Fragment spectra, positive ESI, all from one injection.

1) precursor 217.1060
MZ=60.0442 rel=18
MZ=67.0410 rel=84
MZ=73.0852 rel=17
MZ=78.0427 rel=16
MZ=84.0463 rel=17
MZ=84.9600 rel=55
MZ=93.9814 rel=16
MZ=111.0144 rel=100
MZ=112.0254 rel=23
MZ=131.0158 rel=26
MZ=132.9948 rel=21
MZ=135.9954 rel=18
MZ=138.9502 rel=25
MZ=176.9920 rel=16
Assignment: Small ions: 60.0442 C2H6NO+. Retention time: 1.2 min.

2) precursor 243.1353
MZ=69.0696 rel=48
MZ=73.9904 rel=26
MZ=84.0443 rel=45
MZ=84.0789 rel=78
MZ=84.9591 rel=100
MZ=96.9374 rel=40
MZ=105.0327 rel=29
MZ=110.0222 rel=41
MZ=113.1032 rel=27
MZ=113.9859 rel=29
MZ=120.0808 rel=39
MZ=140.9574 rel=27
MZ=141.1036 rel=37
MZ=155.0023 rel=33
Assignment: Best ion formula, uncertain: C11H19N2O4+. This scan alone may not settle the call. Some main peaks are unassigned, so the spectrum may be mixed. Retention time: 1.3 min.

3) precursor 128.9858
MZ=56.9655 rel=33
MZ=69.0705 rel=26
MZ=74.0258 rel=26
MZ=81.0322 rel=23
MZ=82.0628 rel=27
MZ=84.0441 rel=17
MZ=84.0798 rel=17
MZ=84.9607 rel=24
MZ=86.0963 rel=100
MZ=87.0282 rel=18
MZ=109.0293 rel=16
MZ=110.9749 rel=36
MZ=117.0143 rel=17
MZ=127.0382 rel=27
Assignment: Mass differences fit H2O to 110.9749. Retention time: 0.9 min.

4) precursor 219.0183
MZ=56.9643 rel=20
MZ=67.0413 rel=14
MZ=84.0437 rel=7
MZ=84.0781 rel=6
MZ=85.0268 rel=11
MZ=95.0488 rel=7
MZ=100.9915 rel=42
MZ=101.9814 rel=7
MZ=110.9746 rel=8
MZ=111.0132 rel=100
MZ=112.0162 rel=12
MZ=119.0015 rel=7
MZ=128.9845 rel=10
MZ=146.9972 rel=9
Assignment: Ranked ion formulas (unconfirmed): C5H7N4O4S+ (score 0.75, explains 81%). If right, neutral C5H6N4O4S, [M+H]+. Assuming C5H7N4O4S+: fragment formulas: 110.9746 CH3O4S+, 101.9814 C2NO4+, 84.0437 C4H6NO+. Retention time: 0.9 min.

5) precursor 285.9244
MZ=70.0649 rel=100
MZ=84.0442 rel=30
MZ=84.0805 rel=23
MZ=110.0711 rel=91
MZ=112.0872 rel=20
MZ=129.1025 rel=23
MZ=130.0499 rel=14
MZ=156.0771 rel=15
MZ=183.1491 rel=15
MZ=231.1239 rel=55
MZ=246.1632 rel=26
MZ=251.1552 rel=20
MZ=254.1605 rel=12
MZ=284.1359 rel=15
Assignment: Small ions: 84.0805 C5H10N+, 84.0442 C4H6NO+, 70.0649 C4H8N+. Commonly read as 84.0805 (lysine or pipecolate immonium), 84.0442 (glutamate or glutamine fragment), 70.0649 (proline immonium), though other structures fit. Retention time: 0.7 min.

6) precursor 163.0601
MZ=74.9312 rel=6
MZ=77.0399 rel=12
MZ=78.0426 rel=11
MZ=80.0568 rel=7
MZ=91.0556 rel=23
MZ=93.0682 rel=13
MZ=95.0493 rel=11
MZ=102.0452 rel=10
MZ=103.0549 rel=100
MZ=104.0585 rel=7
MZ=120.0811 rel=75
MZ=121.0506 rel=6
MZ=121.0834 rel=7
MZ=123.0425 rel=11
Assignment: Small ions: 103.0549 C8H7+. Retention time: 0.8 min.

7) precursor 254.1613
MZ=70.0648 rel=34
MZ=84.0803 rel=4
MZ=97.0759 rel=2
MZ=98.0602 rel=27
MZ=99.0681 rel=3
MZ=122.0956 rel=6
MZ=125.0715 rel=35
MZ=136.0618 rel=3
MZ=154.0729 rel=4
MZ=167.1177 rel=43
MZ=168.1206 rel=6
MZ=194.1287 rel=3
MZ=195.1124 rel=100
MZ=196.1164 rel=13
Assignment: Tentatively Verpacamide A, NC(N)=NCCCC1NC(=O)C2CCCN2C1=O or a related isomer (C11H19N5O2, [M+H]+). Confidence 0.67. Retention time: 1.0 min.
Structure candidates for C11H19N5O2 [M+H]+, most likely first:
- Verpacamide A, NC(N)=NCCCC1NC(=O)C2CCCN2C1=O, p=0.67
- something else, p=0.33
Assigned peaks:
- 195.1124 C10H15N2O2+ loss of CH5N3
- 167.1177 C9H15N2O+ loss of C2H5N3O
- 154.0729 C5H8N5O+ loss of C6H12O
- 125.0715 C6H9N2O+ loss of C5H11N3O
- 122.0956 C8H12N+ loss of C3H8N4O2
- 98.0602 C5H8NO+ loss of C6H12N4O
- 84.0803 C5H10N+ loss of C6H10N4O2
- 70.0648 C4H8N+ loss of C7H12N4O2

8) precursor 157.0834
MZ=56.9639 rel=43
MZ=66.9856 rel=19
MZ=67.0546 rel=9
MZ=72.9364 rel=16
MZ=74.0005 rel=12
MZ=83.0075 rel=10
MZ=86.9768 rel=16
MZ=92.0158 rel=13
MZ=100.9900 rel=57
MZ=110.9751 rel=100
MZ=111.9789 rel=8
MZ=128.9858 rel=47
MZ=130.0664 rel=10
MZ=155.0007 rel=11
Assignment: No confident match or formula. Retention time: 0.9 min.

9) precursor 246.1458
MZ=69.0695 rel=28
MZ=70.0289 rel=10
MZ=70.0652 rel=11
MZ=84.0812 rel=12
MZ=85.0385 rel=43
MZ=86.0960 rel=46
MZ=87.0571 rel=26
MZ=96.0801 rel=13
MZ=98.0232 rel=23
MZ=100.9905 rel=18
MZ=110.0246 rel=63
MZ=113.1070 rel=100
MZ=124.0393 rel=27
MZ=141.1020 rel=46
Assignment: Small ions: 113.1070 C6H13N2+, 110.0246 C5H4NO2+, 98.0232 C4H4NO2+, 96.0801 C6H10N+, 86.0960 C5H12N+, 84.0812 C5H10N+, 70.0652 C4H8N+, 70.0289 C3H4NO+, 69.0695 C5H9+. Commonly read as 86.0960 (leucine or isoleucine immonium), though other structures fit. Ranked ion formulas (unconfirmed): C10H20N3O4+ (score 0.12, explains 71%). Retention time: 1.2 min.

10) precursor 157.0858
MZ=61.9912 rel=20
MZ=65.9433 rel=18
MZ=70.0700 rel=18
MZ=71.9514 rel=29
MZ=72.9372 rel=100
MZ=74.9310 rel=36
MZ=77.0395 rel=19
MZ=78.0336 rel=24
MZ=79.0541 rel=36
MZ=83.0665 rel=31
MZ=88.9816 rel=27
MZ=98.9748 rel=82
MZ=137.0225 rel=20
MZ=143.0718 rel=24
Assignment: Small ions: 79.0541 C6H7+, 78.0336 C5H4N+. Retention time: 1.1 min.

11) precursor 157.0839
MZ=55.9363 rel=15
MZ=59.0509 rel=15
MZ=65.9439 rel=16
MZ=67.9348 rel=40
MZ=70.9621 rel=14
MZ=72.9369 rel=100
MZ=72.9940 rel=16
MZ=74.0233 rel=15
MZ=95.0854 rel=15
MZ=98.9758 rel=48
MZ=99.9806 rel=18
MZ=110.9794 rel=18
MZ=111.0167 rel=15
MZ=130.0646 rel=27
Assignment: Small ions: 95.0854 C7H11+. Retention time: 1.2 min.

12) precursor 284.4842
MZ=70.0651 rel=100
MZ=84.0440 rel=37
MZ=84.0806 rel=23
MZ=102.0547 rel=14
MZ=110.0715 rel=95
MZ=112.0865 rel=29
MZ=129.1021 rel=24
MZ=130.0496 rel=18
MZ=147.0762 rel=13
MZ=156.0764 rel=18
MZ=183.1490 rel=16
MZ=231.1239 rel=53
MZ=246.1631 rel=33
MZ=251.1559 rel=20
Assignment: Small ions: 84.0806 C5H10N+, 84.0440 C4H6NO+, 70.0651 C4H8N+. Commonly read as 84.0806 (lysine or pipecolate immonium), 84.0440 (glutamate or glutamine fragment), 70.0651 (proline immonium), though other structures fit. Retention time: 0.7 min.

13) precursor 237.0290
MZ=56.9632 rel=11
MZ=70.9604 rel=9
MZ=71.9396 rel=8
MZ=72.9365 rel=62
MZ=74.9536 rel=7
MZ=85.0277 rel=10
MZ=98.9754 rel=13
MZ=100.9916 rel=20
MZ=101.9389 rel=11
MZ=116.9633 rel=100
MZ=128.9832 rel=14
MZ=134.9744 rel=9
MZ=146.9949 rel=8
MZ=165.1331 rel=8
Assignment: Small ions: 85.0277 C4H5O2+. Retention time: 0.9 min.

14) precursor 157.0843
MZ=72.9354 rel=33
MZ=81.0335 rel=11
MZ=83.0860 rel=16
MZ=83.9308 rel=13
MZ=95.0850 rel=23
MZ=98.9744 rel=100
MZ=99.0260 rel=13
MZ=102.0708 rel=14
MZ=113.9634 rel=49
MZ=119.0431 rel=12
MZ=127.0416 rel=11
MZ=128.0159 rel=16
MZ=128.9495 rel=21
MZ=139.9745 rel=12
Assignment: Small ions: 95.0850 C7H11+. Retention time: 1.3 min.

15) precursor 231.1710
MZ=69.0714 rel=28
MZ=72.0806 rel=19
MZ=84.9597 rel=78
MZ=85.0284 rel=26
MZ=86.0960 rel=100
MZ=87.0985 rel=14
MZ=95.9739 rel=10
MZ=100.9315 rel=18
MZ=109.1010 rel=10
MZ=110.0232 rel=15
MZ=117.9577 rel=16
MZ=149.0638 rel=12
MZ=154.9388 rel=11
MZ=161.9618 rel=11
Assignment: The ion is C11H23N2O3+. This scan alone may not settle the call. Some main peaks are unassigned, so the spectrum may be mixed. Retention time: 1.2 min.

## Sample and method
Source: Pseudomonas psychrophila
Method: Bruker Impact II qTOF, 100% methanol
Medium: 10% cheese curd agar
Extract: acetonitrile
Strain: JB418
Title: 20200311 Pseudomonas psychrophila sp JB418 MS2
